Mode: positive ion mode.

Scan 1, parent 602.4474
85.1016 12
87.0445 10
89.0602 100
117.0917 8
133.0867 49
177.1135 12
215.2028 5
C29H64NO11+; most likely C29H60O11 as [M+NH4]+. No structure assigned. Class: Organooxygen compounds. This scan alone may not settle the call. RT = 9.8 min.
Peaks: 85.1016 C6H13+; 87.0445 C4H7O2+; 89.0602 C4H9O2+; 117.0917 C6H13O2+; 133.0867 C6H13O3+
Possible structures for C29H60O11 [M+NH4]+ (probability): CCCCCCCCCOCCOCCOCCOCCOCCOCCOCCOCCOCCOCCO: 17%; CCCCCCCC(C)OCCOCCOCCOCCOCCOCCOCCOCCOCCOCCO (in silico): 3%; something else: 80%

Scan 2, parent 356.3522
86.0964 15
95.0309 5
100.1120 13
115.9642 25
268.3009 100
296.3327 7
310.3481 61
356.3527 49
Best ion formula, uncertain: C22H46NO2+. This scan alone may not settle the call. RT = 9.9 min

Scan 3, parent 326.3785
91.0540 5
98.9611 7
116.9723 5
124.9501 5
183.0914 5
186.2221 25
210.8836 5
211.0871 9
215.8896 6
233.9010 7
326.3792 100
[M]+ of C22H48N; a weak lead is Didecyl-dimethylammonium, CCCCCCCCCC[N+](C)(C)CCCCCCCCCC or something close to it. RT = 9.9 min

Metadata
Source: Escherichia coli
Acquired on: Orbitrap ID-X
Method: Orbitrap ID-X LC-MS/MS
Extract: butanol
Project: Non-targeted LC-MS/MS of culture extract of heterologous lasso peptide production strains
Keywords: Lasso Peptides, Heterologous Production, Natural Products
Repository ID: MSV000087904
